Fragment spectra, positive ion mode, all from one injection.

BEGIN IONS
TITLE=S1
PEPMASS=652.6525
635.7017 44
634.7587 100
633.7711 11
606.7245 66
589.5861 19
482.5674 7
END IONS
Reads as inorganic or metal-containing ion. (p = 0.65). Eluted at 4000 s.

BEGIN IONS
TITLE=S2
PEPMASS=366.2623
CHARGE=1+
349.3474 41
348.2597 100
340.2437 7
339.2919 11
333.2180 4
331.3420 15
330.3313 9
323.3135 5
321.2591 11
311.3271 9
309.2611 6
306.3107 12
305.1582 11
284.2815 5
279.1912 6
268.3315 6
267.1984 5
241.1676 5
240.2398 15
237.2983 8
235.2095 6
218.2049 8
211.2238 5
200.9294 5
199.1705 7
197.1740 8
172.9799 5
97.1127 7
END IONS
Best ion formula, uncertain: C21H36NO4+. Eluted at 3990 s.

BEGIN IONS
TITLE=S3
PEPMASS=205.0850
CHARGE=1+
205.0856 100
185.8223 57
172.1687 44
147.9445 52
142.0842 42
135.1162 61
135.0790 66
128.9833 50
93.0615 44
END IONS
Best ion formula, uncertain: C12H13O3+. This scan alone may not settle the call. Eluted at 3995 s.

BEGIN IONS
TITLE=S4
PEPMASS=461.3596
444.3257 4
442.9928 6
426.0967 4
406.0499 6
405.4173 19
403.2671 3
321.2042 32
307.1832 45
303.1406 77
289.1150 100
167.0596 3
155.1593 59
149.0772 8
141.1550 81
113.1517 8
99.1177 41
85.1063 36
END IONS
Composition C29H49O4+; not identified further. This scan alone may not settle the call. Much of the strong signal is not assigned to this ion. Eluted at 4010 s.

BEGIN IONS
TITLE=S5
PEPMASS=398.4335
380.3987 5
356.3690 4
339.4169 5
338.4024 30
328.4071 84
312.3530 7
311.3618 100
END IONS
Composition C26H56NO+; not identified further. This scan alone may not settle the call. Eluted at 4031 s.

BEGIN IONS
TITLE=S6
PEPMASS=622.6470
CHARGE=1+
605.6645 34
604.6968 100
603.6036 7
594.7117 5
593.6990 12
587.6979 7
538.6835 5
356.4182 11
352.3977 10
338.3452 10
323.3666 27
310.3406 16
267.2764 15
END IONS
Best ion formula, uncertain: C41H84NO2+. This scan alone may not settle the call. Eluted at 3991 s.

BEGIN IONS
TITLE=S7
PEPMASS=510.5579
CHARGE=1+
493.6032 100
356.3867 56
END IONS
Composition C34H72NO+; not identified further. This scan alone may not settle the call. Eluted at 4013 s.

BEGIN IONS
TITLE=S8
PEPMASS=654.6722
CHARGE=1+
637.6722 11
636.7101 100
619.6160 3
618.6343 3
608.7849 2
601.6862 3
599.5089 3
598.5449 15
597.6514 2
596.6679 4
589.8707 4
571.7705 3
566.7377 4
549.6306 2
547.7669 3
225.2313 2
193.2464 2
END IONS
Reads as inorganic or metal-containing ion. (p = 0.65). Eluted at 4038 s.

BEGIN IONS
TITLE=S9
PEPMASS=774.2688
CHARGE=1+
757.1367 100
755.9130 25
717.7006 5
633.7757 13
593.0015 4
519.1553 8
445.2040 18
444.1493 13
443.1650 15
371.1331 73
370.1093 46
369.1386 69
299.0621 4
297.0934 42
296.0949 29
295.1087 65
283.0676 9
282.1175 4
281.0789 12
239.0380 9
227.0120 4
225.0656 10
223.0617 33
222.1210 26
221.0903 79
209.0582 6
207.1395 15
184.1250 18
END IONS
Reads as siloxane background ion. This scan alone may not settle the call. (p = 0.93). Eluted at 3988 s.

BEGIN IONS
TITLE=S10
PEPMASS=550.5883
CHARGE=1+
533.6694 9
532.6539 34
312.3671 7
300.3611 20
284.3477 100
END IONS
Best ion formula, uncertain: C37H76NO+. This scan alone may not settle the call. Eluted at 4033 s.

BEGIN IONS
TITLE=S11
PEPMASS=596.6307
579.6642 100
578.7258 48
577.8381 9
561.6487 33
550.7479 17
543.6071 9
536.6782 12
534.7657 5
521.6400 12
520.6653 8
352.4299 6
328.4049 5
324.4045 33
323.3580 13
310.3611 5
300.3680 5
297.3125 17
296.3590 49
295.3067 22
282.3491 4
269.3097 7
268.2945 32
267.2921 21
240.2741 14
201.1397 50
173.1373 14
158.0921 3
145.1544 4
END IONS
Best ion formula, uncertain: C39H82NO2+. This scan alone may not settle the call. Eluted at 3996 s.

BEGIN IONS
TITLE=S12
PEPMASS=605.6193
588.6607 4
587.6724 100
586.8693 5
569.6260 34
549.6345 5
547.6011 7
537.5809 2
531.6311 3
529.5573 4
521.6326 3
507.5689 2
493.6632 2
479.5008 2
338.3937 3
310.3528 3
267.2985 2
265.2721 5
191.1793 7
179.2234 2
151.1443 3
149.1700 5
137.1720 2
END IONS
Best ion formula, uncertain: C41H81O2+. This scan alone may not settle the call. Eluted at 4008 s.

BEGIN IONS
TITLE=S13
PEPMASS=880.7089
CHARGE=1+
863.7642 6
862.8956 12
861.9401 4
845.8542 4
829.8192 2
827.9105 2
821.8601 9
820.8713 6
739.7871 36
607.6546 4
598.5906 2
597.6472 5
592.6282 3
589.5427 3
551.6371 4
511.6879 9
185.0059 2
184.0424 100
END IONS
Best ion formula, uncertain: C52H99NO7P+. This scan alone may not settle the call. (p = 0.71). Eluted at 4001 s.

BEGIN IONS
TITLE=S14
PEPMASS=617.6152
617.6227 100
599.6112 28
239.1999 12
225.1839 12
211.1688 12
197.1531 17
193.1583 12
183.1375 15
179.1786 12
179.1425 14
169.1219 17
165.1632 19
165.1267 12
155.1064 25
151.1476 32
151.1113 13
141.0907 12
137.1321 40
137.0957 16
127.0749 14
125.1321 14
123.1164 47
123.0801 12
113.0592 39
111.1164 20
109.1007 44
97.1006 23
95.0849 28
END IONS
Fragments with one fitting formula: 169.1219 C10H17O2+, 165.1632 C12H21+, 155.1064 C9H15O2+, 151.1476 C11H19+, 151.1113 C10H15O+, 141.0907 C8H13O2+, 137.1321 C10H17+, 137.0957 C9H13O+, 127.0749 C7H11O2+, 125.1321 C9H17+, 123.1164 C9H15+, 123.0801 C8H11O+, 113.0592 C6H9O2+, 111.1164 C8H15+, 109.1007 C8H13+, 97.1006 C7H13+, 95.0849 C7H11+. Eluted at 4022 s.

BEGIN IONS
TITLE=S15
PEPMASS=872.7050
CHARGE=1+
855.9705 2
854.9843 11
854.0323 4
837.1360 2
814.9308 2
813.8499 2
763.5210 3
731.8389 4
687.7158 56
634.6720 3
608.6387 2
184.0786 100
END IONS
Best ion formula, uncertain: C50H99NO8P+. This scan alone may not settle the call. Much of the strong signal is not assigned to this ion. Eluted at 4039 s.

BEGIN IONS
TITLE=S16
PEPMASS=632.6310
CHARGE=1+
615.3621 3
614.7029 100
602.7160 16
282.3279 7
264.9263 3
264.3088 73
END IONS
Reads as inorganic or metal-containing ion. (p = 0.80). Eluted at 3995 s.

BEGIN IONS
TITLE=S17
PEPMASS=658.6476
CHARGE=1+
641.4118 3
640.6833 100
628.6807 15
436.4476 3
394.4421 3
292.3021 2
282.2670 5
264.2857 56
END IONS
Composition C44H84NO2+; not identified further. This scan alone may not settle the call. Much of the strong signal is not assigned to this ion. Eluted at 3997 s.

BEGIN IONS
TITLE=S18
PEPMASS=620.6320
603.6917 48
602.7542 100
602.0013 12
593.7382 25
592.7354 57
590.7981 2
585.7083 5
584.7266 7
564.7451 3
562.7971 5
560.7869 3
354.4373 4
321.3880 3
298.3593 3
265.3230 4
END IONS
Reads as inorganic or metal-containing ion. (p = 0.65). Eluted at 3987 s.

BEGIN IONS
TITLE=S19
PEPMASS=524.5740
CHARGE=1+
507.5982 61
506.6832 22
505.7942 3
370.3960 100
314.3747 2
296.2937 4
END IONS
Best ion formula, uncertain: C35H74NO+. This scan alone may not settle the call. Eluted at 3993 s.

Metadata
Organism: Homo sapiens
Acquired on: LTQ Orbitrap Velos
Time: 0 h
Extract: MPLEx chloroform phase (lipids)
Method: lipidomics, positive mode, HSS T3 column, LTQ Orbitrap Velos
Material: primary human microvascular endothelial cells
Treatment: mock infection
Dataset: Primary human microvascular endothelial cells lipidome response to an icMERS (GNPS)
